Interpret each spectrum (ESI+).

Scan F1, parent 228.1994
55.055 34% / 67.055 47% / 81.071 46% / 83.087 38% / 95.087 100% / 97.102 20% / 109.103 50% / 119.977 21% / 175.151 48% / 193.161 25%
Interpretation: Neutral losses: H2O + NH3 to 193.161. Elutes at 5.9 min.

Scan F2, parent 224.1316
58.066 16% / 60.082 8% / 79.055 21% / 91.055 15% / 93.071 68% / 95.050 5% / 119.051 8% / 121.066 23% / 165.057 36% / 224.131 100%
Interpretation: Neutral losses: C3H9N to 165.057. Small ions: 60.082 C3H10N+. Elutes at 6.0 min.

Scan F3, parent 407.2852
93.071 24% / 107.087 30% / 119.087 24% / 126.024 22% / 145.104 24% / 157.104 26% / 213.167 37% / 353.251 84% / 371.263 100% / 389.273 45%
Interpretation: Neutral losses: H2O to 389.273, 2 H2O to 371.263, 3 H2O to 353.251. Elutes at 5.9 min.

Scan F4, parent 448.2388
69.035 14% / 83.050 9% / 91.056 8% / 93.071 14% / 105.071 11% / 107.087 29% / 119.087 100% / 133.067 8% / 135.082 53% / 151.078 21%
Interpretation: Small ions: 83.050 C5H7O+. Elutes at 5.6 min.

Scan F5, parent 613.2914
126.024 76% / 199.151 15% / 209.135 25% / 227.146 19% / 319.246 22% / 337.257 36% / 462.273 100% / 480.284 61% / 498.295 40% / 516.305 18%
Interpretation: Not annotated. Elutes at 5.7 min.

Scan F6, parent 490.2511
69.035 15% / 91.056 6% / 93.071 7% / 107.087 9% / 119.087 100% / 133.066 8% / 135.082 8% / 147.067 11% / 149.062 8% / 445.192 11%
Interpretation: Neutral losses: C2H7N to 445.192. Elutes at 5.8 min.

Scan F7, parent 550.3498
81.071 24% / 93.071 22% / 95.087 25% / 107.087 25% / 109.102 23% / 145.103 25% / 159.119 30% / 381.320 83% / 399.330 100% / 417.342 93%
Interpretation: Unknown. Elutes at 5.7 min.

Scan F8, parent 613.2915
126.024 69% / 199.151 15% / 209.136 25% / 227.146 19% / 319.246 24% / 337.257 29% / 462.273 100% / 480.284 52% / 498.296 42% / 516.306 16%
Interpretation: No annotation. Elutes at 6.0 min.

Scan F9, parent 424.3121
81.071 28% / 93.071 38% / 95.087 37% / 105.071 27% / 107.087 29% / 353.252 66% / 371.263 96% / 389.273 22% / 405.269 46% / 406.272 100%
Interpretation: Neutral losses: H2O + NH3 to 389.273. Elutes at 5.9 min.

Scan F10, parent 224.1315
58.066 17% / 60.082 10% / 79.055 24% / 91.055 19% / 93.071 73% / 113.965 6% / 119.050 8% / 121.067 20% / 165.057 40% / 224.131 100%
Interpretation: Neutral losses: C3H9N to 165.057. Small ions: 58.066 C3H8N+. Elutes at 5.8 min.

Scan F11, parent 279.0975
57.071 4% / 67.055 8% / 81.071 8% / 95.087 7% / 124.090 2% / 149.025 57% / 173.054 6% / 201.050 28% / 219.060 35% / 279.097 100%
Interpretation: Neutral losses: C6H6 to 201.050. Small ions: 67.055 C5H7+, 57.071 C4H9+. Elutes at 5.9 min.

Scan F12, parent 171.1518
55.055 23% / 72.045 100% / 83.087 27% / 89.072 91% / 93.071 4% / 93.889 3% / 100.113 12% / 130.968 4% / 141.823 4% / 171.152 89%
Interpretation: Small ions: 72.045 C3H6NO+, 55.055 C4H7+. Elutes at 5.6 min.

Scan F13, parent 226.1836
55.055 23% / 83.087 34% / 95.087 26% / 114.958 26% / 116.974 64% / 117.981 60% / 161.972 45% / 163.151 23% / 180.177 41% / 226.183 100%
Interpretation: Neutral losses: CH2O2 to 180.177. Elutes at 5.6 min.

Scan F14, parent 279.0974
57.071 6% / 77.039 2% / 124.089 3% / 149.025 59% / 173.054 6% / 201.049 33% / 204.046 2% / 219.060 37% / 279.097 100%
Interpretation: Neutral losses: C6H6 to 201.049. Small ions: 57.071 C4H9+. Elutes at 5.6 min.

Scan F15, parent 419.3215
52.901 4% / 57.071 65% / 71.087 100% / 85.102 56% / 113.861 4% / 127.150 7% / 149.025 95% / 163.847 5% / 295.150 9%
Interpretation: Small ions: 71.087 C5H11+, 57.071 C4H9+. Elutes at 6.0 min.

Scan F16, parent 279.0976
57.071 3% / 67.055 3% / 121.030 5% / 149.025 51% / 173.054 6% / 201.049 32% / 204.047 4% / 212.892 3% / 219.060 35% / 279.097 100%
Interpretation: Neutral losses: C6H6 to 201.049. Best ion formula, uncertain: C13H15N2O5+. This spectrum alone may not be enough to confirm it. Elutes at 5.7 min.

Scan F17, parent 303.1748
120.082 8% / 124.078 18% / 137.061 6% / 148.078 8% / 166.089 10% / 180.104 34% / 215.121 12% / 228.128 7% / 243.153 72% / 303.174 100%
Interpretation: Neutral losses: C2H4O2 to 243.153. Ranked ion formulas (unconfirmed): C14H27N2O3S+ (score 0.69, explains 69%). Top candidate: [M+H]+ of C14H26N2O3S. Under C14H27N2O3S+: fragment formulas: 243.153 C12H23N2OS+, 215.121 C10H19N2OS+, 180.104 C7H18NO2S+, 166.089 C6H16NO2S+. Elutes at 5.8 min.

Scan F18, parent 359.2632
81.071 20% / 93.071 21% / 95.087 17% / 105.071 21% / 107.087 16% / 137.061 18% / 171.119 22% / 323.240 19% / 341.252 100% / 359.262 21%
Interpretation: Neutral losses: H2O to 341.252, 2 H2O to 323.240. Ranked ion formulas (unconfirmed): C20H39O3S+ (score 0.16, explains 38%). Elutes at 5.9 min.

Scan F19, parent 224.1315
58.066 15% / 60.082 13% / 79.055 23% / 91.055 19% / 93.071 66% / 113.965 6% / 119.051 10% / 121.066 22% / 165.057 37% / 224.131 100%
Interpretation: Neutral losses: C3H9N to 165.057. Small ions: 58.066 C3H8N+. Elutes at 5.6 min.

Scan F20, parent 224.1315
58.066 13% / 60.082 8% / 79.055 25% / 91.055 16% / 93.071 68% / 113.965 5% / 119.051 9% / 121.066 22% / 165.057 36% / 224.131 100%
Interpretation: Neutral losses: C3H9N to 165.057. Small ions: 60.082 C3H10N+, 58.066 C3H8N+. Elutes at 5.9 min.

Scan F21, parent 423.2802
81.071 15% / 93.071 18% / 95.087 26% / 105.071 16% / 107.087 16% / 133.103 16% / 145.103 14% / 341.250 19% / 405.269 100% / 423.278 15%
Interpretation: Neutral losses: H2O to 405.269. Elutes at 6.0 min.

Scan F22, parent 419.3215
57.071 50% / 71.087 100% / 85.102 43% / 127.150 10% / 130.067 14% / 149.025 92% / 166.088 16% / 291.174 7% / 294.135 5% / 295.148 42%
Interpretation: Small ions: 85.102 C6H13+, 71.087 C5H11+. Elutes at 5.9 min.

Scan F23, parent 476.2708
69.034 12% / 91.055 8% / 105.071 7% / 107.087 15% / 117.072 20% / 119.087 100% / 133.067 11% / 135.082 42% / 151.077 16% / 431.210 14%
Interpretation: Neutral losses: C2H7N to 431.210. Small ions: 69.034 C4H5O+. Elutes at 5.8 min.

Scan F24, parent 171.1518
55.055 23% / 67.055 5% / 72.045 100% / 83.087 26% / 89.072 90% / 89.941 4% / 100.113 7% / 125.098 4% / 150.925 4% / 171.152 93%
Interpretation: Small ions: 72.045 C3H6NO+, 67.055 C5H7+, 55.055 C4H7+. Elutes at 5.6 min.

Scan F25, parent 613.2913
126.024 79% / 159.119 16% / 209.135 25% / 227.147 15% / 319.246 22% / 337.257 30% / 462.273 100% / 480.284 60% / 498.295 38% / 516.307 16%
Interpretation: No confident match or formula. Elutes at 5.9 min.

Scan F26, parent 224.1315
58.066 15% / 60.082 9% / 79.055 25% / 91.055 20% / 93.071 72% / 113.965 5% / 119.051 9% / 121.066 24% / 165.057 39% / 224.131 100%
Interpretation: Neutral losses: C3H9N to 165.057. Small ions: 58.066 C3H8N+. Elutes at 5.7 min.

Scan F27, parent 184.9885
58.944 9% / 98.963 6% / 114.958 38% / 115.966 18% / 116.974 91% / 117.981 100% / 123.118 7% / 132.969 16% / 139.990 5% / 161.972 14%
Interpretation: Reads as inorganic or metal-containing ion. This scan alone may not settle the call. (p = 0.72). Elutes at 6.0 min.

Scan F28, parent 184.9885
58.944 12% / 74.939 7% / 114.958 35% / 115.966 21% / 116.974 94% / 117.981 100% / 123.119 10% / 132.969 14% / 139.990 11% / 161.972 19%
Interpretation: Reads as inorganic or metal-containing ion. This scan alone may not settle the call. (p = 0.71). Elutes at 5.9 min.

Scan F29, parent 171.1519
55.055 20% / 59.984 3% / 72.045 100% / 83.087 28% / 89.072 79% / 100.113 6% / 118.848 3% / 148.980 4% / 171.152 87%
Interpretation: Small ions: 72.045 C3H6NO+, 55.055 C4H7+. Elutes at 6.0 min.

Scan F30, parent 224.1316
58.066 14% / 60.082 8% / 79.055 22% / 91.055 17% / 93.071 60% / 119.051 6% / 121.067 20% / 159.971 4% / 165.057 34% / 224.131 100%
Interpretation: Neutral losses: C3H9N to 165.057. Small ions: 58.066 C3H8N+. Elutes at 6.0 min.

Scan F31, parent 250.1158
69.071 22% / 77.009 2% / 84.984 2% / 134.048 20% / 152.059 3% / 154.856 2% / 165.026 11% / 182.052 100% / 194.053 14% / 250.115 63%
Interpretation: Neutral losses: C4H8 to 194.053, C5H8 to 182.052. Small ions: 69.071 C5H9+. Elutes at 5.6 min.

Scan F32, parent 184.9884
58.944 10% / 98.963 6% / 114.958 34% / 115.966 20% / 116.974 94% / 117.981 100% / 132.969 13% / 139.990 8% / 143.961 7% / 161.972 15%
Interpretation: Reads as inorganic or metal-containing ion. (p = 0.80). Elutes at 6.0 min.

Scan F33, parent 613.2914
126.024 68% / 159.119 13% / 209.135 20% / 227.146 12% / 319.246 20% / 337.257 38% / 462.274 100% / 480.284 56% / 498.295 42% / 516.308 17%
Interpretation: Not annotated. Elutes at 5.9 min.

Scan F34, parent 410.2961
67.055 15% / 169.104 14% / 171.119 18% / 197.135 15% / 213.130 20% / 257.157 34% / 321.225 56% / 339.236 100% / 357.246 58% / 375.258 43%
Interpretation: Neutral losses: H2O + NH3 to 375.258. Small ions: 67.055 C5H7+. Elutes at 5.6 min.

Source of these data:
Species: Mus musculus
MS platform: Q Exactive
Study: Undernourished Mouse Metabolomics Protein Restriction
